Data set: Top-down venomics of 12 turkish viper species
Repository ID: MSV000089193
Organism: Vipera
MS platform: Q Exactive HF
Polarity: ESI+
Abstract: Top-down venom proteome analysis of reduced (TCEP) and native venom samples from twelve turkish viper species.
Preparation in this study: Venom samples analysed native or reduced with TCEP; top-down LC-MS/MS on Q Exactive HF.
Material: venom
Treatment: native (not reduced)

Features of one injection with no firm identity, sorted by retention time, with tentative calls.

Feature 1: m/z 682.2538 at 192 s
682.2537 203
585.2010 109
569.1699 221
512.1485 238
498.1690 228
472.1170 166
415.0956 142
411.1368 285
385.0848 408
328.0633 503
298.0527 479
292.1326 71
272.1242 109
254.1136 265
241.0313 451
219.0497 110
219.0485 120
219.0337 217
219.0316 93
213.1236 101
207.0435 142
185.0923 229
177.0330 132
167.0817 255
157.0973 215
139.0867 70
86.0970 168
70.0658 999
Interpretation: Fragments with one fitting formula: 167.0817 C8H11N2O2+, 157.0973 C7H13N2O2+, 139.0867 C7H11N2O+, 86.0970 C5H12N+, 70.0658 C4H8N+.

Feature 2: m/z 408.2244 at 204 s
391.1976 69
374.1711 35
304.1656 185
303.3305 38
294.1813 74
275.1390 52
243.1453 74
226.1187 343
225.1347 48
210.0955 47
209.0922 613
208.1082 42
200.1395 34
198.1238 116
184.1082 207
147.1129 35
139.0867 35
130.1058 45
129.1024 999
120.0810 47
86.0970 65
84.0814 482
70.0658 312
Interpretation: C19H30N5O5+; most likely C19H29N5O5 as [M+H]+. No structure assigned.
Peaks:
304.1656 C16H22N3O3+ (C3H8N2O2 lost)
294.1813 C15H24N3O3+ (C4H6N2O2 lost)
243.1453 C10H19N4O3+ (C9H11NO2 lost)
226.1187 C10H16N3O3+ (C9H14N2O2 lost)
225.1347 C10H17N4O2+ (C9H13NO3 lost)
209.0922 C10H13N2O3+ (C9H17N3O2 lost)
208.1082 C10H14N3O2+
198.1238 C9H16N3O2+
184.1082 C8H14N3O2+
129.1024 C6H13N2O+
120.0810 C8H10N+
86.0970 C5H12N+
84.0814 C5H10N+
70.0658 C4H8N+
Structure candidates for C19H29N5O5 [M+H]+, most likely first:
Asn-Lys-Phe, NCCCCC(NC(=O)C(N)CC(N)=O)C(=O)NC(Cc1ccccc1)C(=O)O, p=0.19
Phe-Lys-Asn, NCCCCC(NC(=O)C(N)Cc1ccccc1)C(=O)NC(CC(N)=O)C(=O)O, p=0.08
Lys-Asn-Phe, NCCCCC(N)C(=O)NC(CC(N)=O)C(=O)NC(Cc1ccccc1)C(=O)O, p=0.08
CC(N)C(=O)NC(CCCCN)C(=O)NC(CC(=O)c1ccccc1N)C(=O)O (in silico), p=0.03
none of these, p=0.62

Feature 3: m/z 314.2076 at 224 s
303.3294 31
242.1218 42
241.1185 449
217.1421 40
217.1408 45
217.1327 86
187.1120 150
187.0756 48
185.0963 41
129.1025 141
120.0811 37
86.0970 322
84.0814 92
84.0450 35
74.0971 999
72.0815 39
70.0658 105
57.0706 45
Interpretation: Candidate ion formulas, none certain: C15H28N3O4+ (74% of fragment height). If right, neutral C15H27N3O4, [M+H]+. If C15H28N3O4+: fragment formulas: 241.1185 C11H17N2O4+, 187.1120 C13H15O+, 185.0963 C13H13O+, 129.1025 C6H13N2O+, 86.0970 C5H12N+, 84.0814 C5H10N+, 74.0971 C4H12N+, 70.0658 C4H8N+, 57.0706 C4H9+.

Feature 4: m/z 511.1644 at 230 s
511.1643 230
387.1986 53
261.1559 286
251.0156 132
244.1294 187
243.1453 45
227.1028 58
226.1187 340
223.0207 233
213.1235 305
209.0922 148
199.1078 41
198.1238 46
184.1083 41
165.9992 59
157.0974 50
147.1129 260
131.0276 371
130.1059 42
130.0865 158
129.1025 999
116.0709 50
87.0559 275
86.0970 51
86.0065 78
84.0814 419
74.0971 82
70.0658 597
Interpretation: Tentative composition C17H31N6O8S2+.
Peaks:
511.1643 precursor
261.1559 C10H21N4O4+
244.1294 C10H18N3O4+
243.1453 C10H19N4O3+
227.1028 C10H15N2O4+
226.1187 C10H16N3O3+
213.1235 C10H17N2O3+
209.0922 C10H13N2O3+
199.1078 C9H15N2O3+
198.1238 C9H16N3O2+
184.1083 C8H14N3O2+
157.0974 C7H13N2O2+
147.1129 C6H15N2O2+
131.0276 C4H7N2OS+
130.0865 C6H12NO2+
129.1025 C6H13N2O+
116.0709 C5H10NO2+
87.0559 C3H7N2O+
86.0970 C5H12N+
86.0065 C3H4NS+
84.0814 C5H10N+
74.0971 C4H12N+
70.0658 C4H8N+
Structure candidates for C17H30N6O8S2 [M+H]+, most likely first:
NCCCCC(NC(=O)C(CC(N)=O)NC(=O)C(CSSCC(N)C(=O)O)NC=O)C(=O)O (in silico), p=0.13
none of these, p=0.87

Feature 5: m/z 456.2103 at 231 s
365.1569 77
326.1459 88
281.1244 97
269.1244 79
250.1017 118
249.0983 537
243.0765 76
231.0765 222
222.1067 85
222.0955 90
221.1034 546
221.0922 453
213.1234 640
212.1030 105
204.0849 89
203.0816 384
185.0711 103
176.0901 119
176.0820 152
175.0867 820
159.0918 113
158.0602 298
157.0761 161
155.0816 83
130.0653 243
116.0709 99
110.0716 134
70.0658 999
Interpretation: C19H30N5O8+; most likely C19H29N5O8 as [M+H]+. No structure assigned. This scan alone may not settle the call.
Peaks:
281.1244 C11H21O8+ (C8H9N5 lost)
243.0765 C13H11N2O3+
231.0765 C12H11N2O3+
221.0922 C11H13N2O3+
213.1234 C10H17N2O3+
212.1030 C9H14N3O3+
203.0816 C11H11N2O2+
185.0711 C11H9N2O+
176.0820 C9H10N3O+
175.0867 C10H11N2O+
159.0918 C10H11N2+
158.0602 C10H8NO+
157.0761 C10H9N2+
155.0816 C7H11N2O2+
130.0653 C9H8N+
116.0709 C5H10NO2+
110.0716 C5H8N3+
70.0658 C4H8N+

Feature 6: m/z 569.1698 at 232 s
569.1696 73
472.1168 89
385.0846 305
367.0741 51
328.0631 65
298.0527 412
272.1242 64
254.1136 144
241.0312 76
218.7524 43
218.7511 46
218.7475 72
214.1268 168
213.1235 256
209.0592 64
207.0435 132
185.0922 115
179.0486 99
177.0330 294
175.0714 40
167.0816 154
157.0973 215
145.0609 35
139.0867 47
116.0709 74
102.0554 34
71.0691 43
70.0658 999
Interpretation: Fragments with one fitting formula: 157.0973 C7H13N2O2+, 116.0709 C5H10NO2+, 70.0658 C4H8N+.

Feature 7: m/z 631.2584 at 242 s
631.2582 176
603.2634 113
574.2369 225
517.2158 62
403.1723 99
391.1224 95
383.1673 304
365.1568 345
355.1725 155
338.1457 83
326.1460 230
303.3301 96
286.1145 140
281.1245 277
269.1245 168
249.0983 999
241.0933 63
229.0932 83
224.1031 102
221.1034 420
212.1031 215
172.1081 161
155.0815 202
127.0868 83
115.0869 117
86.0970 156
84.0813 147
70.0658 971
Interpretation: Fragments with one fitting formula: 172.1081 C7H14N3O2+, 127.0868 C6H11N2O+, 115.0869 C5H11N2O+, 86.0970 C5H12N+, 84.0813 C5H10N+, 70.0658 C4H8N+.

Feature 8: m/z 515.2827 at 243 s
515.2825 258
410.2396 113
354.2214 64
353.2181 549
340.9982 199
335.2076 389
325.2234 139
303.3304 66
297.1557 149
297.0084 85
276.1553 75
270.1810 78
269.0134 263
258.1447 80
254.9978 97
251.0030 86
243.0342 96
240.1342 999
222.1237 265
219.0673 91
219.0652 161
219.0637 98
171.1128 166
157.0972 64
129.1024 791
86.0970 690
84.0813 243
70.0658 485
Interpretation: Tentative composition C22H39N6O8+.
Peaks:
515.2825 precursor
353.2181 C16H33O8+ (C6H6N6 lost)
335.2076 C16H31O7+ (C6H8N6O lost)
325.2234 C15H33O7+ (C7H6N6O lost)
297.1557 C12H25O8+
222.1237 C11H16N3O2+
219.0673 C13H7N4+
219.0652 C12H11O4+
219.0637 C8H7N6O2+
171.1128 C8H15N2O2+
157.0972 C7H13N2O2+
129.1024 C6H13N2O+
86.0970 C5H12N+
84.0813 C5H10N+
70.0658 C4H8N+

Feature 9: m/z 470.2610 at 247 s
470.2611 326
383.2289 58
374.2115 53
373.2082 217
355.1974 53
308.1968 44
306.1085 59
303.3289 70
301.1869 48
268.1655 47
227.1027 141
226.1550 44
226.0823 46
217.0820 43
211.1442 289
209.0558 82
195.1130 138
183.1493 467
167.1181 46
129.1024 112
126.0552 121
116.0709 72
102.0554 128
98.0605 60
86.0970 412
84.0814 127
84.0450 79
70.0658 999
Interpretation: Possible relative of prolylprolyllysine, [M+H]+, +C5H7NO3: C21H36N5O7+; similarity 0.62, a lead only. Candidate ion formulas, none certain: C21H36N5O7+ (84% of fragment height). Fragments with one fitting formula: 129.1024 C6H13N2O+, 126.0552 C6H8NO2+, 116.0709 C5H10NO2+, 102.0554 C4H8NO2+, 98.0605 C5H8NO+, 86.0970 C5H12N+, 84.0814 C5H10N+, 84.0450 C4H6NO+, 70.0658 C4H8N+.

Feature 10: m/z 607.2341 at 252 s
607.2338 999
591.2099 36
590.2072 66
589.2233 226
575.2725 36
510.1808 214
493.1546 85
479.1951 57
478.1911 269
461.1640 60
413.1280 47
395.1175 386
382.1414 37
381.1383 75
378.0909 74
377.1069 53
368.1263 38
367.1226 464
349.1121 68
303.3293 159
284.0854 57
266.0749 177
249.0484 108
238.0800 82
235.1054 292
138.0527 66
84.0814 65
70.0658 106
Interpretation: C24H36N6NaO11+; most likely C24H36N6O11 as [M+Na]+. No structure assigned. Class: Polypeptides. This ion alone may not settle the call.
Peaks:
607.2338 precursor
590.2072 C24H33N5NaO11+ (NH3 lost)
589.2233 C24H34N6NaO10+ (H2O lost)
510.1808 C19H29N5NaO10+ (C5H7NO lost)
493.1546 C19H26N4NaO10+ (C5H10N2O lost)
478.1911 C19H29N5NaO8+ (C5H7NO3 lost)
461.1640 C16H25N6O10+ (C8H11NaO lost)
138.0527 C5H9NNaO2+
84.0814 C5H10N+
70.0658 C4H8N+

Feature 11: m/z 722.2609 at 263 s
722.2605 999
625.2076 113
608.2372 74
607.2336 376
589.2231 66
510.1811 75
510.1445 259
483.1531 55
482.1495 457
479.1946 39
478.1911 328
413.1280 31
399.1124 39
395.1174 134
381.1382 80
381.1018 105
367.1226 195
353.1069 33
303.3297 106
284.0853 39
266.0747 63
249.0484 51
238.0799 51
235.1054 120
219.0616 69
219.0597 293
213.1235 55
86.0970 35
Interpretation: Fragments with one fitting formula: 86.0970 C5H12N+.

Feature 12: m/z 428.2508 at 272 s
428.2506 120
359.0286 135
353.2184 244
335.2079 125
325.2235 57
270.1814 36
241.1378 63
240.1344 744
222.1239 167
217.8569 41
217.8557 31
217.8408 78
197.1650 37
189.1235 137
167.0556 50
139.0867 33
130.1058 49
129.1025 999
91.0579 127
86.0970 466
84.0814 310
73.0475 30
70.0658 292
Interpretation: Tentative composition C19H34N5O6+.
Peaks:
428.2506 precursor
353.2184 C17H29N4O4+ (C2H5NO2 lost)
335.2079 C17H27N4O3+ (C2H7NO3 lost)
325.2235 C16H29N4O3+ (C3H5NO3 lost)
240.1344 C11H18N3O3+ (C8H16N2O3 lost)
222.1239 C11H16N3O2+
189.1235 C8H17N2O3+
167.0556 C5H11O6+
129.1025 C6H13N2O+
86.0970 C5H12N+
84.0814 C5H10N+
70.0658 C4H8N+

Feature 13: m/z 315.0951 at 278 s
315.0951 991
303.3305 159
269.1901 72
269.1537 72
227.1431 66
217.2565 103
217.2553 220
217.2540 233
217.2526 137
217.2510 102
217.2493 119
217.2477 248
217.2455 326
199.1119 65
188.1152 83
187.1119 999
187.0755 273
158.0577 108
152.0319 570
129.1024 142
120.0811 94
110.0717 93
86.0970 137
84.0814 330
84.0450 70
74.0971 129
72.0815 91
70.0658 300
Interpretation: Tentative composition C14H16N2NaO5+.
Peaks:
315.0951 precursor
187.1119 C13H15O+ (CHN2NaO4 lost)
187.0755 C12H11O2+ (C2H5N2NaO3 lost)
158.0577 C8H9NNaO+ (C6H7NO4 lost)
152.0319 C5H7NNaO3+ (C9H9NO2 lost)
129.1024 C6H13N2O+ (C8H3NaO4 lost)
120.0811 C8H10N+ (C6H6NNaO5 lost)
86.0970 C5H12N+
84.0814 C5H10N+
84.0450 C4H6NO+
74.0971 C4H12N+
72.0815 C4H10N+
70.0658 C4H8N+

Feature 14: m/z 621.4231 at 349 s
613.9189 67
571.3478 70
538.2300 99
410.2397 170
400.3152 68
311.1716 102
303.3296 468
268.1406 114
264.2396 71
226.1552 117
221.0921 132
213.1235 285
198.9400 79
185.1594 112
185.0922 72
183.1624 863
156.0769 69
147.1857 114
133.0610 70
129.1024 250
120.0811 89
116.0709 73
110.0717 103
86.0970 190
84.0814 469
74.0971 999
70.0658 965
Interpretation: Fragments with one fitting formula: 156.0769 C6H10N3O2+, 129.1024 C6H13N2O+, 120.0811 C8H10N+, 116.0709 C5H10NO2+, 110.0717 C5H8N3+, 86.0970 C5H12N+, 84.0814 C5H10N+, 74.0971 C4H12N+, 70.0658 C4H8N+.

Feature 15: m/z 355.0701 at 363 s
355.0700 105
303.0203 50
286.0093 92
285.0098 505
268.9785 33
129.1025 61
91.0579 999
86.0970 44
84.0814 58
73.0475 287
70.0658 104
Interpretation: Likely siloxane background ion.
